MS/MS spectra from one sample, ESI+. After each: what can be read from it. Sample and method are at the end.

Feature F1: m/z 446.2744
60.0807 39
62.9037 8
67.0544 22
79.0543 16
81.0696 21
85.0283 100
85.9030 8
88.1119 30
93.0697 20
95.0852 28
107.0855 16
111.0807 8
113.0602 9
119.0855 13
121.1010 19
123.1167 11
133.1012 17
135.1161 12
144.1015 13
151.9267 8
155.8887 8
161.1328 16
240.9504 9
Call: C22H40NO8+; most likely C22H39NO8 as [M+H]+. No structure assigned. Class: Fatty Acyls. The spectrum may be mixed. RT = 106 s Energy setting: 30.
Peak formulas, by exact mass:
60.0807: C3H10N+
67.0544: C5H7+
79.0543: C6H7+
81.0696: C6H9+
85.0283: C4H5O2+
88.1119: C5H14N+
93.0697: C7H9+
95.0852: C7H11+
107.0855: C8H11+
111.0807: C7H11O+
113.0602: C6H9O2+
119.0855: C9H11+
121.1010: C9H13+
123.1167: C9H15+
133.1012: C10H13+
135.1161: C10H15+
144.1015: C7H14NO2+
161.1328: C12H17+

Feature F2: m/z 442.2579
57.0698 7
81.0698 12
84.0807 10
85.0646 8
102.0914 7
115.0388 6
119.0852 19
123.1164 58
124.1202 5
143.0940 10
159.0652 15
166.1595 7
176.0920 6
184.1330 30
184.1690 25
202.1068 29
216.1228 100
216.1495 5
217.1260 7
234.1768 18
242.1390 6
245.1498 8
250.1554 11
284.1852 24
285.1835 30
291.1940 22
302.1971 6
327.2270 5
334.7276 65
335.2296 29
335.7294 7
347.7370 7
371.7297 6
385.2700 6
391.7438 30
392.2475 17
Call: Low-mass fragments fit 159.0652 C7H11O4+, 123.1164 C9H15+, 119.0852 C9H11+, 115.0388 C5H7O3+, 102.0914 C5H12NO+, 85.0646 C5H9O+, 84.0807 C5H10N+, 81.0698 C6H9+, 57.0698 C4H9+. No formula scored well. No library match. The spectrum may be mixed. RT = 106 s Energy setting: 30.

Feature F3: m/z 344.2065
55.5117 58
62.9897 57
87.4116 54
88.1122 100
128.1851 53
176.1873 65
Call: Tentative composition C17H30NO6+. This ion alone may not settle the call. Some main peaks are unassigned, so the spectrum may be mixed. The spectrum may be mixed. RT = 106 s Energy setting: 30.

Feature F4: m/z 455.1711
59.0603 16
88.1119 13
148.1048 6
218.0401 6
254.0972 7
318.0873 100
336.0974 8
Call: Low-mass fragments fit 88.1119 C5H14N+, 59.0603 C2H7N2+. No formula scored well. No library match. The spectrum may be mixed. RT = 106 s Energy setting: 30.

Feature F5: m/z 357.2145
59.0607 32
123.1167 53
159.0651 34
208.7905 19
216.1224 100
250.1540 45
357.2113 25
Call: Low-mass fragments fit 123.1167 C9H15+, 59.0607 C2H7N2+. No formula scored well. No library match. The spectrum may be mixed. RT = 106 s Energy setting: 30.

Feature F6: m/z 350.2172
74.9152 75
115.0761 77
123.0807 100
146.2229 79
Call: Composition C16H32NO7+; not identified further. This scan alone may not settle the call. RT = 106 s Energy setting: 30.
Peak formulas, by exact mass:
115.0761: C6H11O2+
123.0807: C8H11O+

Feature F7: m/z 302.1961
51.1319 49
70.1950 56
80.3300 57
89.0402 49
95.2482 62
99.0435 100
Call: Composition C15H28NO5+; not identified further. This scan alone may not settle the call. Some main peaks are unassigned, so the spectrum may be mixed. RT = 106 s Energy setting: 30.

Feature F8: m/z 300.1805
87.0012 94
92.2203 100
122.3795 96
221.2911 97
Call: Composition C15H26NO5+; not identified further. This scan alone may not settle the call. Some main peaks are unassigned, so the spectrum may be mixed. RT = 106 s Energy setting: 30.

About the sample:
Sample origin: Caenorhabditis elegans
MS platform: Thermo Orbitrap ID-X Tribrid
Study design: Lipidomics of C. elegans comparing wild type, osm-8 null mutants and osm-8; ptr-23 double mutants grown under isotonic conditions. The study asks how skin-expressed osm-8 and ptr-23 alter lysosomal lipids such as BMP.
Method: positive mode lipidomics, C18
Material: whole worms (day 1 adults)
Time: day 1 adult
Genotype: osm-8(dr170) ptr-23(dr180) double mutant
Medium: NGM plates with OP50, 51 mM NaCl
Data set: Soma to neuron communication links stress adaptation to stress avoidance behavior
